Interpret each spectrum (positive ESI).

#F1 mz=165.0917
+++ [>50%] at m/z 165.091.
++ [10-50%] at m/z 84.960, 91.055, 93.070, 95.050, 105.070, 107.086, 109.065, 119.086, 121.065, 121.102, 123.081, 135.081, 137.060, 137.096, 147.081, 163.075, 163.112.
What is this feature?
C10H13O2+; most likely C10H12O2 as [M+H]+. No structure assigned. Confidence 0.78. RT 354 s.
Assigned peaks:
- 91.055 C7H7+ (loss of C3H6O2)
- 93.070 C7H9+ (loss of C3H4O2)
- 95.050 C6H7O+ (loss of C4H6O)
- 105.070 C8H9+ (loss of C2H4O2)
- 107.086 C8H11+ (loss of C2H2O2)
- 109.065 C7H9O+ (loss of C3H4O)
- 119.086 C9H11+ (loss of CH2O2)
- 121.065 C8H9O+ (loss of C2H4O)
- 121.102 C9H13+ (loss of CO2)
- 123.081 C8H11O+ (loss of C2H2O)
- 135.081 C9H11O+ (loss of CH2O)
- 137.060 C8H9O2+ (loss of C2H4)
- 137.096 C9H13O+ (loss of CO)
- 147.081 C10H11O+ (loss of H2O)
- 165.091 precursor

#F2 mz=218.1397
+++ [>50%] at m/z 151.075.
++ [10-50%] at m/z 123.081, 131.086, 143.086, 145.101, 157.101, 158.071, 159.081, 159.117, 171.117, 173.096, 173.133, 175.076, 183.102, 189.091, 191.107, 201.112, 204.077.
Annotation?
Composition C10H20NO4+; not identified further. This scan alone may not settle the call. RT 355 s.

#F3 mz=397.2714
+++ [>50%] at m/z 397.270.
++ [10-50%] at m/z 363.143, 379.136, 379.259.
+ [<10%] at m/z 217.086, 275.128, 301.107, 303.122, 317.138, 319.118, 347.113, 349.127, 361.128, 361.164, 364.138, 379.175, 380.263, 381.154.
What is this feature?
Best ion formula, uncertain: C21H37N2O5+. RT 355 s.

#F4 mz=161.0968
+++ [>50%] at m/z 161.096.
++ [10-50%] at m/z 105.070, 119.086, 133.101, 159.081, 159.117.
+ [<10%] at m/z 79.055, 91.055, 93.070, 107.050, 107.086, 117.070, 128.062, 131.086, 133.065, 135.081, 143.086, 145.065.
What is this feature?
Composition C11H13O+; not identified further. Confidence 1.00. RT 357 s.
Assigned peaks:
- 79.055 C6H7+ (loss of C5H6O)
- 91.055 C7H7+ (loss of C4H6O)
- 93.070 C7H9+ (loss of C4H4O)
- 105.070 C8H9+ (loss of C3H4O)
- 107.050 C7H7O+ (loss of C4H6)
- 107.086 C8H11+ (loss of C3H2O)
- 117.070 C9H9+ (loss of C2H4O)
- 119.086 C9H11+ (loss of C2H2O)
- 128.062 C10H8+•
- 131.086 C10H11+ (loss of CH2O)
- 133.065 C9H9O+ (loss of C2H4)
- 133.101 C10H13+ (loss of CO)
- 135.081 C9H11O+ (loss of C2H2)
- 143.086 C11H11+ (loss of H2O)
- 145.065 C10H9O+ (loss of CH4)
- 161.096 precursor

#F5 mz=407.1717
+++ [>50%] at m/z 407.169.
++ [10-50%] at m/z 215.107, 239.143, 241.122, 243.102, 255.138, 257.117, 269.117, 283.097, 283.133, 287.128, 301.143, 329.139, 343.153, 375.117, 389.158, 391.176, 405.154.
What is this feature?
C21H27O8+; most likely C21H26O8 as [M+H]+. No structure assigned. Confidence 0.93. RT 356 s.
Possible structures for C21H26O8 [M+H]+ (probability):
- Ailantinol A, COC(=O)C(C)C1CC(=O)OC2CC3C(C)=CC(=O)C(O)C3(C)C3C(=O)OCC213 10%
- something else 90%
Assigned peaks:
- 215.107 C14H15O2+
- 239.143 C17H19O+
- 241.122 C16H17O2+
- 243.102 C15H15O3+
- 255.138 C17H19O2+
- 257.117 C16H17O3+
- 269.117 C17H17O3+
- 283.133 C18H19O3+
- 287.128 C17H19O4+
- 301.143 C18H21O4+
- 329.139 C19H21O5+ (loss of C2H6O3)
- 343.153 C20H23O5+ (loss of CH2O2 + H2O)
- 407.169 precursor

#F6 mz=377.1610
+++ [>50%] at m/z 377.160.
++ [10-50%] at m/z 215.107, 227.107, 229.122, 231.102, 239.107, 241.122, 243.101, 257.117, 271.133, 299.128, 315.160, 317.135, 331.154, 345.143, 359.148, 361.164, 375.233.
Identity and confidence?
C20H25O7+; most likely C20H24O7 as [M+H]+. No structure assigned. Confidence 0.83. RT 355 s.
Assigned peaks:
- 215.107 C14H15O2+
- 227.107 C15H15O2+
- 229.122 C15H17O2+
- 231.102 C14H15O3+
- 239.107 C16H15O2+
- 241.122 C16H17O2+
- 243.101 C15H15O3+
- 257.117 C16H17O3+
- 271.133 C17H19O3+
- 299.128 C18H19O4+ (loss of C2H6O3)
- 315.160 C19H23O4+ (loss of CH2O3)
- 331.154 C19H23O5+ (loss of CH2O2)
- 377.160 precursor

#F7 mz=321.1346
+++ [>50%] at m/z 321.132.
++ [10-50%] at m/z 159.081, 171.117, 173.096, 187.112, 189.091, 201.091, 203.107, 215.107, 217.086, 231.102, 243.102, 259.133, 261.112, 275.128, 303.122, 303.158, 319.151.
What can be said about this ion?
C17H21O6+; most likely C17H20O6 as [M+H]+. No structure assigned. Confidence 0.96. RT 354 s.
Assigned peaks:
- 159.081 C11H11O+
- 171.117 C13H15+
- 173.096 C12H13O+
- 187.112 C13H15O+
- 189.091 C12H13O2+
- 201.091 C13H13O2+
- 203.107 C13H15O2+
- 215.107 C14H15O2+
- 217.086 C13H13O3+
- 231.102 C14H15O3+ (loss of C3H6O3)
- 243.102 C15H15O3+ (loss of C2H6O3)
- 259.133 C16H19O3+ (loss of CH2O3)
- 261.112 C15H17O4+ (loss of C2H4O2)
- 275.128 C16H19O4+ (loss of CH2O2)
- 321.132 precursor

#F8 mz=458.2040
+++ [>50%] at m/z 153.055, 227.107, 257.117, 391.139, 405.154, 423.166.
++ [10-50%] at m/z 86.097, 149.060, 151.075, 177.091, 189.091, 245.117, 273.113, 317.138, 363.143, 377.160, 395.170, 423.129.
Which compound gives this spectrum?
Best ion formula, uncertain: C21H32NO10+. Confidence 0.57. RT 357 s.
Assigned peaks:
- 149.060 C9H9O2+
- 151.075 C9H11O2+
- 153.055 C8H9O3+
- 177.091 C11H13O2+
- 189.091 C12H13O2+
- 227.107 C15H15O2+
- 245.117 C15H17O3+
- 317.138 C18H21O5+
- 363.143 C19H23O7+ (loss of C2H9NO3)
- 377.160 C20H25O7+ (loss of CH7NO3)
- 391.139 C20H23O8+ (loss of CH9NO2)
- 395.170 C20H27O8+ (loss of CH5NO2)
- 405.154 C21H25O8+ (loss of 2 H2O + NH3)
- 423.166 C21H27O9+ (loss of H2O + NH3)

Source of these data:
Listed for the study as a whole: Synechococcus, environmental samples
Instrument: Q Exactive HF-X
Preparation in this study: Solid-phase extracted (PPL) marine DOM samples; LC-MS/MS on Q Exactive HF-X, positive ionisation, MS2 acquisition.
Method: positive mode, MS2, Q Exactive HF-X
Project: DOM Interlab-LCMS 2021 - lab 18
Keywords: DOM, Interlab LCMS
